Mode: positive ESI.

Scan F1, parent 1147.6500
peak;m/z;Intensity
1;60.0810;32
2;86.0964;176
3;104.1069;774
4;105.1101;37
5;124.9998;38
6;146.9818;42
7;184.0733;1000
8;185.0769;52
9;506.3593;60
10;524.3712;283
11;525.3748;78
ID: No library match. Formula: undetermined. Low-mass fragments fit 104.1069 C5H14NO+, 86.0964 C5H12N+. Possible markers: 104.1069 (choline). Retention time: 5.4 min.

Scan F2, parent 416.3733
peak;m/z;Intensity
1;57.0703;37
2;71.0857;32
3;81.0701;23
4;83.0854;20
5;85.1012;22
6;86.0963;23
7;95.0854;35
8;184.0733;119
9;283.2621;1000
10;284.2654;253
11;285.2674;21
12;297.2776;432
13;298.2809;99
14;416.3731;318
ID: Tentative composition C24H50NO4+. Retention time: 5.2 min.
Assigned peaks: 416.3731: C24H50NO4+ (precursor) | 297.2776: C19H37O2+ | 283.2621: C18H35O2+

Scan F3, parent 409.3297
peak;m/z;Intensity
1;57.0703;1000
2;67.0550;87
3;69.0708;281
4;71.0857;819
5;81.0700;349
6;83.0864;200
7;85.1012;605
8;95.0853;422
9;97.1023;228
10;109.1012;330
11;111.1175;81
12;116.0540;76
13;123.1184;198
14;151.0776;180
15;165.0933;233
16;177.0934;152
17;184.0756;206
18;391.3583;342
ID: C25H45O4+; most likely C25H44O4 as [M+H]+. No structure assigned. Retention time: 5.8 min.
Assigned peaks: 111.1175: C8H15+ | 109.1012: C8H13+ | 95.0853: C7H11+ | 85.1012: C6H13+ | 83.0864: C6H11+ | 81.0700: C6H9+ | 71.0857: C5H11+ | 69.0708: C5H9+ | 67.0550: C5H7+ | 57.0703: C4H9+

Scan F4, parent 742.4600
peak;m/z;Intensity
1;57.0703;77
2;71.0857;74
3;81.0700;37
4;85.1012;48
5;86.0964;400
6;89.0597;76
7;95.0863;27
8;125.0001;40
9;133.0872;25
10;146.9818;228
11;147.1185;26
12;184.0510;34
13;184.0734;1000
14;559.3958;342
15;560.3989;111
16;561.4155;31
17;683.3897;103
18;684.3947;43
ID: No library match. Formula: undetermined. Losses from the precursor: C3H9N to 683.3897. Low-mass fragments fit 89.0597 C4H9O2+, 86.0964 C5H12N+, 71.0857 C5H11+, 57.0703 C4H9+. Retention time: 5.8 min.

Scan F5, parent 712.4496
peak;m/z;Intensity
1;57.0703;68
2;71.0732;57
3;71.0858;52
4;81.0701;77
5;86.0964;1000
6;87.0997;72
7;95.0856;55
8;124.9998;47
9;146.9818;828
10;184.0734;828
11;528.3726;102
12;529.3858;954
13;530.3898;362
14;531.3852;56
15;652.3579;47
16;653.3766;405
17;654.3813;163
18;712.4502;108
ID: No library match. Formula: undetermined. Losses from the precursor: C3H9N to 653.3766. Low-mass fragments fit 95.0856 C7H11+, 86.0964 C5H12N+, 81.0701 C6H9+, 71.0858 C5H11+, 57.0703 C4H9+. Retention time: 5.6 min.

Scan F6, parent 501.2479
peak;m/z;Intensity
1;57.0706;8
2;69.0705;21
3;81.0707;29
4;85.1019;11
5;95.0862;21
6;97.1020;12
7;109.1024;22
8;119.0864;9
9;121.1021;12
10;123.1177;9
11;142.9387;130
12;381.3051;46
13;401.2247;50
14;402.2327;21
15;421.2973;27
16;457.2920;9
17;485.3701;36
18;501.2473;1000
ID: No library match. Formula: undetermined. Low-mass fragments fit 123.1177 C9H15+, 121.1021 C9H13+, 119.0864 C9H11+, 97.1020 C7H13+, 95.0862 C7H11+, 85.1019 C6H13+, 81.0707 C6H9+, 69.0705 C5H9+, 57.0706 C4H9+. Retention time: 5.7 min.

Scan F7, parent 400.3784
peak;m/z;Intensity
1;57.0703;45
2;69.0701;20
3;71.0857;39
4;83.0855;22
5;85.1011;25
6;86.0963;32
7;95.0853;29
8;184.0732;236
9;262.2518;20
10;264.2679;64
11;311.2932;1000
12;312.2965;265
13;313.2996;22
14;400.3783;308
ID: C24H50NO3+; most likely C24H50NO3 as [M]+. No structure assigned. Retention time: 5.3 min.
Assigned peaks: 400.3783: C24H50NO3+ (precursor) | 311.2932: C20H39O2+ (loss of C4H11NO) | 57.0703: C4H9+
Candidates for C24H50NO3 [M]+, with the chance of each: 2-hydroxyethyl-dimethyl-(2-octadecanoyloxyethyl)azanium, CCCCCCCCCCCCCCCCCC(=O)OCC[N+](C)(C)CCO: 0.47 | none of these: 0.53

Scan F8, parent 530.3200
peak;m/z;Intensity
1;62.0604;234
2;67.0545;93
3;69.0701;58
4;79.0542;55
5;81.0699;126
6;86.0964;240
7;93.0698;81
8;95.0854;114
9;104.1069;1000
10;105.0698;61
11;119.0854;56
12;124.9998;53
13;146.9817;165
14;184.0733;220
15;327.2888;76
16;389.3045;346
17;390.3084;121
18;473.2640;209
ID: Tentative composition C27H49NO7P+. A better scan would help confirm this. Retention time: 5.2 min.
Assigned peaks: 473.2640: C24H42O7P+ (loss of C3H7N) | 389.3045: C25H41O3+ | 327.2888: C20H39O3+ | 184.0733: C5H15NO4P+ | 124.9998: C2H6O4P+ | 119.0854: C9H11+ | 105.0698: C8H9+ | 104.1069: C5H14NO+ | 95.0854: C7H11+ | 93.0698: C7H9+ | 86.0964: C5H12N+ | 81.0699: C6H9+ | 79.0542: C6H7+ | 69.0701: C5H9+ | 67.0545: C5H7+ | 62.0604: C2H8NO+

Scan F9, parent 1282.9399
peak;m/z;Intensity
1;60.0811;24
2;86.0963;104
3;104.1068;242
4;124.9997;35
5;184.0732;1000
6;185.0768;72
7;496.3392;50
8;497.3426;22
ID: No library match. Formula: undetermined. Low-mass fragments fit 104.1068 C5H14NO+, 86.0963 C5H12N+. Possible markers: 104.1068 (choline). Retention time: 5.1 min.

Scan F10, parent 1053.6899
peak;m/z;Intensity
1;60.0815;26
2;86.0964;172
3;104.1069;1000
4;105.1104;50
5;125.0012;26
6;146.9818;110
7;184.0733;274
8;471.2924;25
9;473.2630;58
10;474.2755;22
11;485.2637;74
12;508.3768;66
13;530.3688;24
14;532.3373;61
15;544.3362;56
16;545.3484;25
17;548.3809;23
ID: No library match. Formula: undetermined. Low-mass fragments fit 104.1069 C5H14NO+, 86.0964 C5H12N+. Possible markers: 104.1069 (choline). Retention time: 5.2 min.

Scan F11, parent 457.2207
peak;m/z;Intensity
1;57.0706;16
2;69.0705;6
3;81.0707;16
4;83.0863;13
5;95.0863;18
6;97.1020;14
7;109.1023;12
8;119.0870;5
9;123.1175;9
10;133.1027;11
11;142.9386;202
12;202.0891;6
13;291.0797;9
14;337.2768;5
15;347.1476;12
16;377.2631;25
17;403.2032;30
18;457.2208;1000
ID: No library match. Formula: undetermined. Losses from the precursor: SO3 to 377.2631. Low-mass fragments fit 97.1020 C7H13+, 95.0863 C7H11+, 83.0863 C6H11+, 81.0707 C6H9+, 57.0706 C4H9+. Retention time: 5.7 min.

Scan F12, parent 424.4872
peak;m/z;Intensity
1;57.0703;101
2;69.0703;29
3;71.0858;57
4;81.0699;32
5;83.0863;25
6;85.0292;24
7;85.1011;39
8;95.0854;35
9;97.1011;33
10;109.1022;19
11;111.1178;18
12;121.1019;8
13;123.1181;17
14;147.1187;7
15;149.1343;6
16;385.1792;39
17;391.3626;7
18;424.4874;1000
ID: Tentative composition C29H62N+. Retention time: 5.8 min.
Assigned peaks: 424.4874: C29H62N+ (precursor) | 111.1178: C8H15+ | 97.1011: C7H13+ | 85.1011: C6H13+ | 83.0863: C6H11+ | 71.0858: C5H11+ | 69.0703: C5H9+ | 57.0703: C4H9+

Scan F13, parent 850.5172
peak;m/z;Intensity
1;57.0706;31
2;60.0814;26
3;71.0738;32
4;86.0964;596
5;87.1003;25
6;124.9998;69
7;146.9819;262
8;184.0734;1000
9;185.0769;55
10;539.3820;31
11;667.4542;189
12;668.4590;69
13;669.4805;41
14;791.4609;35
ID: Tentative composition C44H78NNaO11P+. Retention time: 5.7 min.
Assigned peaks: 146.9819: C2H5NaO4P+ | 86.0964: C5H12N+

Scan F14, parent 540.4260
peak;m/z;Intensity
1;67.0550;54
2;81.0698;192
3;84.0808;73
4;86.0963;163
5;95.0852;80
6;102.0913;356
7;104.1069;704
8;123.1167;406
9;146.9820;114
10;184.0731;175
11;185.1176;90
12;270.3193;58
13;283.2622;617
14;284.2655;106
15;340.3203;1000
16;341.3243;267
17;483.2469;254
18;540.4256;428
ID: Tentative composition C31H58NO6+. Retention time: 5.3 min.
Assigned peaks: 540.4256: C31H58NO6+ (precursor) | 340.3203: C21H42NO2+ | 283.2622: C18H35O2+ | 185.1176: C10H17O3+ | 184.0731: C9H12O4+• | 123.1167: C9H15+ | 104.1069: C5H14NO+ | 102.0913: C5H12NO+ | 95.0852: C7H11+ | 86.0963: C5H12N+ | 84.0808: C5H10N+ | 81.0698: C6H9+ | 67.0550: C5H7+

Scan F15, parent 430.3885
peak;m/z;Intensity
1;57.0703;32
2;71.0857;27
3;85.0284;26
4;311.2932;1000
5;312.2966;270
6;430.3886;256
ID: Tentatively bis(2-hydroxyethyl)-methyl-(2-octadecanoyloxyethyl)azanium, CCCCCCCCCCCCCCCCCC(=O)OCC[N+](C)(CCO)CCO or a related isomer (C25H52NO4, [M]+). Retention time: 5.2 min.
Assigned peaks: 430.3886: C25H52NO4+ (precursor) | 311.2932: C20H39O2+
Candidates, with the chance of each: bis(2-hydroxyethyl)-methyl-(2-octadecanoyloxyethyl)azanium, CCCCCCCCCCCCCCCCCC(=O)OCC[N+](C)(CCO)CCO as [M]+: 0.62 | 2-(2-prop-2-enoxyethoxy)ethyl octadecanoate, C=CCOCCOCCOC(=O)CCCCCCCCCCCCCCCCC as [M+NH4]+: 0.04 | 2-[2-[2-(methylamino)ethoxy]ethoxy]ethyl octadecanoate, CCCCCCCCCCCCCCCCCC(=O)OCCOCCOCCNC as [M+H]+: 0.03 | none of these: 0.31

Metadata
Source: Homo sapiens
Mass spectrometer: Q Exactive
Preparation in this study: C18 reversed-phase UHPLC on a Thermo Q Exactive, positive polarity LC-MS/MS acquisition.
Material: blood plasma
Method: C18 RP-UHPLC, positive mode, Q Exactive
Project: ONR HumanStudy
Keywords: Sleep
